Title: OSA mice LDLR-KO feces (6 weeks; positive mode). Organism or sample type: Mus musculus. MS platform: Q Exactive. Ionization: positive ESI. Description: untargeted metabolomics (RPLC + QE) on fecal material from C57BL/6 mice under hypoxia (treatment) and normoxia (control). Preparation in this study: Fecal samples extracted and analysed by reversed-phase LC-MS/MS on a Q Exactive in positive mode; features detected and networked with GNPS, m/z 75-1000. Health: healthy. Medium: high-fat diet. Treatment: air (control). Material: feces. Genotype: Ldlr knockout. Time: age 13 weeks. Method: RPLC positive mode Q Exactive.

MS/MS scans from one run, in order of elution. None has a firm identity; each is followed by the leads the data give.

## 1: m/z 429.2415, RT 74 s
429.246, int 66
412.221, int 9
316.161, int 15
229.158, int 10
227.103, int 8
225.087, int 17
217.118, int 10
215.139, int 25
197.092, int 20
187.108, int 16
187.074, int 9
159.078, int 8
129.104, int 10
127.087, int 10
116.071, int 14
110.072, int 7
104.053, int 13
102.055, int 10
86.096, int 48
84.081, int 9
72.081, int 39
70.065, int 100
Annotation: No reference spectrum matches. Ranked ion formulas (unconfirmed): C21H37N2O5S+, score 0.14. Low-mass fragments fit 86.096 C5H12N+, 72.081 C4H10N+, 70.065 C4H8N+. Often a marker: 86.096 (leucine or isoleucine immonium), 70.065 (proline immonium); isomers are possible.

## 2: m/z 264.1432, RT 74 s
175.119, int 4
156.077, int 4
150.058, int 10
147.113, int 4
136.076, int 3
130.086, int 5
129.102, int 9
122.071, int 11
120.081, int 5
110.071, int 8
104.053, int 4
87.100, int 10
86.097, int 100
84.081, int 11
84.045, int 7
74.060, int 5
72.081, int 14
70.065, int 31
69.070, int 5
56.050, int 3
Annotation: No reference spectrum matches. Ranked ion formulas (unconfirmed): C11H22NO6+, score 0.70. The first would be C11H21NO6 as [M+H]+. Mass differences fit C6H12O6 to 84.081. Low-mass fragments fit 86.097 C5H12N+, 72.081 C4H10N+, 70.065 C4H8N+. Often a marker: 86.097 (leucine or isoleucine immonium), 70.065 (proline immonium); isomers are possible.

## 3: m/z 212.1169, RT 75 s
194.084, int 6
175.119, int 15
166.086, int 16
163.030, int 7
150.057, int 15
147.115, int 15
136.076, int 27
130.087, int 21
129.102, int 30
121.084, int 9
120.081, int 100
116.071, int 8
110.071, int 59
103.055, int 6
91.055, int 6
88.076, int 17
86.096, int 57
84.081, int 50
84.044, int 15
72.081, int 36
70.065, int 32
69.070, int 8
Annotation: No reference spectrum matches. Ranked ion formulas (unconfirmed): C13H14N3+, score 0.46. Low-mass fragments fit 120.081 C8H10N+, 86.096 C5H12N+, 84.081 C5H10N+. Often a marker: 120.081 (phenylalanine immonium), 86.096 (leucine or isoleucine immonium), 84.081 (lysine or pipecolate immonium); isomers are possible.

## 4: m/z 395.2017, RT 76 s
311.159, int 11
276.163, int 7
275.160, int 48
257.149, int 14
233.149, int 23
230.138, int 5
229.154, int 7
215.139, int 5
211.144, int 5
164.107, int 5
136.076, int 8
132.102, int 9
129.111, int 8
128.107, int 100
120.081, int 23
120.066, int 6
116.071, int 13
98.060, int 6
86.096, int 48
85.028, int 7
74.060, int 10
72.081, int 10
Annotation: Best ion formula, uncertain: C16H31N2O9+. (p = 0.64)

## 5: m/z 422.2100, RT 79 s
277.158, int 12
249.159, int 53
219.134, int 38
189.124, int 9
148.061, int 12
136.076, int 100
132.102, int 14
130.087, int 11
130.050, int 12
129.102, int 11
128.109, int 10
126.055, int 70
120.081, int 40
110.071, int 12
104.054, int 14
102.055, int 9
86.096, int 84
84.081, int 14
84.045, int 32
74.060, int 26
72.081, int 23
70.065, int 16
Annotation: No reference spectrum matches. Ranked ion formulas (unconfirmed): C21H32N3O4S+, score 0.17. Low-mass fragments fit 120.081 C8H10N+, 86.096 C5H12N+, 84.045 C4H6NO+. Often a marker: 120.081 (phenylalanine immonium), 86.096 (leucine or isoleucine immonium), 84.045 (glutamate or glutamine fragment); isomers are possible.

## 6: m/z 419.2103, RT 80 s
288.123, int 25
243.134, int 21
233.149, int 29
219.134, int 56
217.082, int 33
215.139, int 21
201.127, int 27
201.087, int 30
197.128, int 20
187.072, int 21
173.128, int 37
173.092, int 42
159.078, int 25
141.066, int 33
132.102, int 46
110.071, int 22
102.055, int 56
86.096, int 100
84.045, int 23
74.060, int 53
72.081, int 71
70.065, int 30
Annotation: Main product ions: 86.096 C5H12N+, 72.081 C4H10N+. Ion C17H31N4O8+, likely [M+H]+ of C17H30N4O8; structure open. (p = 0.77)

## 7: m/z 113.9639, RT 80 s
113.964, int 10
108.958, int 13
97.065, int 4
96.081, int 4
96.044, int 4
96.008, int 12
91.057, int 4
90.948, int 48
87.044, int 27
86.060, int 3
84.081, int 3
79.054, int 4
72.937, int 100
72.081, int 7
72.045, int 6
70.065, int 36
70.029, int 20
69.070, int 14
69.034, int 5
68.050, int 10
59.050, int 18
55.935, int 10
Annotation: Probably not a sample metabolite as such: iron adduct ion, FeC2H4NO+. (p = 0.97)

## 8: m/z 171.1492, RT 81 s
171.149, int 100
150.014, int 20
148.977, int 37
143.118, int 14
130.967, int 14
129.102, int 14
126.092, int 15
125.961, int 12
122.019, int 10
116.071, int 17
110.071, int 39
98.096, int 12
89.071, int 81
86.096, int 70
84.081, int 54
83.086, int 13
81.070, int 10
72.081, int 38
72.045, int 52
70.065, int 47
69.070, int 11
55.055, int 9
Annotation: Ion C9H19N2O+, likely [M+H]+ of C9H18N2O; structure open. (p = 0.79)

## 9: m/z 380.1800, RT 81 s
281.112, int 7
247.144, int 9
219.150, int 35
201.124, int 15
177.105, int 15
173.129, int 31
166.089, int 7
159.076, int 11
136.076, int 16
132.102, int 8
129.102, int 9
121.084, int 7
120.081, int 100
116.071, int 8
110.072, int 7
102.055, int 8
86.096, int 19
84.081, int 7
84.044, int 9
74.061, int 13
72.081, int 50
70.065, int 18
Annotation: [M+H]+ of C18H25N3O6; probably Val-Phe-Asp, CC(C)C(N)C(=O)NC(Cc1ccccc1)C(=O)NC(CC(=O)O)C(=O)O or a near isomer. (p = 0.70).
Ranked candidates for C18H25N3O6 [M+H]+: Val-Phe-Asp, CC(C)C(N)C(=O)NC(Cc1ccccc1)C(=O)NC(CC(=O)O)C(=O)O 0.70; none of these 0.30

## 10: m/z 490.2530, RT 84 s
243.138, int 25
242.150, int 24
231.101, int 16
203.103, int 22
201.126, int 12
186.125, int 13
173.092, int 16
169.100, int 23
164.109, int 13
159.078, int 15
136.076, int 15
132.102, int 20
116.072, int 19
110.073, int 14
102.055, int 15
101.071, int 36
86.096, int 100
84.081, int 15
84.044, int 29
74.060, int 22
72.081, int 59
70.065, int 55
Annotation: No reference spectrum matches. No confident formula. Low-mass fragments fit 86.096 C5H12N+, 72.081 C4H10N+, 70.065 C4H8N+. Often a marker: 86.096 (leucine or isoleucine immonium), 70.065 (proline immonium); isomers are possible.

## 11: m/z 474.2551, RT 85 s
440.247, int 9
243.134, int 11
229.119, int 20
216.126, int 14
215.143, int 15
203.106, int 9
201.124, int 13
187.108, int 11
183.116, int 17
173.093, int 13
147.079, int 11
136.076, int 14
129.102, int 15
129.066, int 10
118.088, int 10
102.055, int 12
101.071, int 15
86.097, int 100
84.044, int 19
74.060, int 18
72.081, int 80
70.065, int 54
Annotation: Best ion formula, uncertain: C20H36N5O8+. A better scan would help confirm this. (p = 0.69)

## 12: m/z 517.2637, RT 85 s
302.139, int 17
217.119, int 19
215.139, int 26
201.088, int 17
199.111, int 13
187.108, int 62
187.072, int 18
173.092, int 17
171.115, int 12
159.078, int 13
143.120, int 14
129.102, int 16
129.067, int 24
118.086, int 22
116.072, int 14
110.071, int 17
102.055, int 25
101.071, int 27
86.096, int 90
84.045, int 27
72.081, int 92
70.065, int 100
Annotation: Best ion formula, uncertain: C21H37N6O9+. This spectrum alone may not be enough to confirm it. (p = 0.57)

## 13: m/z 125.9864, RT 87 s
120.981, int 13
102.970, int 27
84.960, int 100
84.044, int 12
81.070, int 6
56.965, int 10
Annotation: Probably not a sample metabolite as such: calcium adduct ion, CaC3H4NO2+. (p = 0.65)

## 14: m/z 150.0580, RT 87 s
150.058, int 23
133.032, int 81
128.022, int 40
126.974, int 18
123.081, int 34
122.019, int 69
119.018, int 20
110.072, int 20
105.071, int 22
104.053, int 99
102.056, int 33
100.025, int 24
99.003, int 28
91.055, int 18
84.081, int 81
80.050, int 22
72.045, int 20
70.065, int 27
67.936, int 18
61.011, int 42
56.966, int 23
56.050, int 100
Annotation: Tentatively Methionine, CSCCC(N)C(=O)O (C5H11NO2S, [M+H]+). (p = 0.67).
Ranked candidates for C5H11NO2S [M+H]+: Methionine, CSCCC(N)C(=O)O 0.67; none of these 0.33

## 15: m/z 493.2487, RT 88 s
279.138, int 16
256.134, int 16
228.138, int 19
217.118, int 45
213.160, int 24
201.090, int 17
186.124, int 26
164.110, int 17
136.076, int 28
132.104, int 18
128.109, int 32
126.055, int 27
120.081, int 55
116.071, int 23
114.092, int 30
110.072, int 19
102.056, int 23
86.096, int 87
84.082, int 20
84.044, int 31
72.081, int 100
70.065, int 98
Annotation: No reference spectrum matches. Ranked ion formulas (unconfirmed): C32H33N2O3+, score 0.09. Low-mass fragments fit 86.096 C5H12N+, 72.081 C4H10N+, 70.065 C4H8N+. Often a marker: 86.096 (leucine or isoleucine immonium), 70.065 (proline immonium); isomers are possible.

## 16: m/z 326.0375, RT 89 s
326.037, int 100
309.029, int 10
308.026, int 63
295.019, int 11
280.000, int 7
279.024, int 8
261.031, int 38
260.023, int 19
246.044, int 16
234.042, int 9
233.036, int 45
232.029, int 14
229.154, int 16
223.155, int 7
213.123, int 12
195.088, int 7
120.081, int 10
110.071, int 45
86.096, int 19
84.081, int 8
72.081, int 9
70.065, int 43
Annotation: [M+H]+ of C11H11N5O3S2, probably Urothion, CSc1c(C(O)CO)sc2nc3nc(N)[nH]c(=O)c3nc12. Likely class: Pteridines and derivatives. (p = 0.76).
Ranked candidates for C11H11N5O3S2 [M+H]+: Urothion, CSc1c(C(O)CO)sc2nc3nc(N)[nH]c(=O)c3nc12 0.76; none of these 0.24

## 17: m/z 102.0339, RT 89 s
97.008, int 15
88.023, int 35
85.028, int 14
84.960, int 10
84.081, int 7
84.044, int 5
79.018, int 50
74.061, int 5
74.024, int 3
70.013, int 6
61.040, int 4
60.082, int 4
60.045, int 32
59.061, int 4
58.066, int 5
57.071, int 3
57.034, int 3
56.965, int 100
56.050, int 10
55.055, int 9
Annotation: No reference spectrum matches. No confident formula.

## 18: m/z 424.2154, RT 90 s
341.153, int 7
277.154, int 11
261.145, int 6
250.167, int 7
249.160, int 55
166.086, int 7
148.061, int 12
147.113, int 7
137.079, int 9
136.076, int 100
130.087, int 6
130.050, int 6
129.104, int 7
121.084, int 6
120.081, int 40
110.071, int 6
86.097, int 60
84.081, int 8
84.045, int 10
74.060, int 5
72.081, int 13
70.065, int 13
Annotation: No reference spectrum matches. No confident formula. Low-mass fragments fit 120.081 C8H10N+, 86.097 C5H12N+, 72.081 C4H10N+. Often a marker: 120.081 (phenylalanine immonium), 86.097 (leucine or isoleucine immonium); isomers are possible.

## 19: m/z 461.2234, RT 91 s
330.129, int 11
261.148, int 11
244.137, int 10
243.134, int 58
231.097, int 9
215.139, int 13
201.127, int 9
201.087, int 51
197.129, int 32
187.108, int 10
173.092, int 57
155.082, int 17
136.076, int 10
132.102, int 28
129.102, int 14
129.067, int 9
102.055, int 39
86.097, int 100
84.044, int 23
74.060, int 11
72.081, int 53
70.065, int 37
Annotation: Ion C19H33N4O9+, likely [M+H]+ of C19H32N4O9; structure open. Likely class: Polypeptides. A better scan would help confirm this. (p = 0.84)

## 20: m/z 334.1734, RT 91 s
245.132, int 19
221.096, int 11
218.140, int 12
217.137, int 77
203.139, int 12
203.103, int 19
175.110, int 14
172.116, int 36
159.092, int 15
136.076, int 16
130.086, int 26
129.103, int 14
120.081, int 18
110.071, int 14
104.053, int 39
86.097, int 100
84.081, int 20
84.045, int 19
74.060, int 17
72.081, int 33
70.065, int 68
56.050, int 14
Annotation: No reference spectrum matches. No confident formula. Low-mass fragments fit 86.097 C5H12N+, 72.081 C4H10N+, 70.065 C4H8N+. Often a marker: 86.097 (leucine or isoleucine immonium), 70.065 (proline immonium); isomers are possible.

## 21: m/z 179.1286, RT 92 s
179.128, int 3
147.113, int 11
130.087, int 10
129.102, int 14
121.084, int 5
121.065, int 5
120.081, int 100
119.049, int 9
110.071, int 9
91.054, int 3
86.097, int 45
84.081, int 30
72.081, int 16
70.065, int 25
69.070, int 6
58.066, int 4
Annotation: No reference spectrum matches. Ranked ion formulas (unconfirmed): C9H15N4+, score 0.44. Low-mass fragments fit 120.081 C8H10N+, 86.097 C5H12N+, 84.081 C5H10N+. Often a marker: 120.081 (phenylalanine immonium), 86.097 (leucine or isoleucine immonium), 84.081 (lysine or pipecolate immonium); isomers are possible.

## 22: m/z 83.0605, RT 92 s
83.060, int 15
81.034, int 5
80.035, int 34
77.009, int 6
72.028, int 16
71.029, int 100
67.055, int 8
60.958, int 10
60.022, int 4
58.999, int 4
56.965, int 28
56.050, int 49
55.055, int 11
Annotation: Best ion formula, uncertain: C4H7N2+. This spectrum alone may not be enough to confirm it. Much of the strong signal is not assigned to this ion.
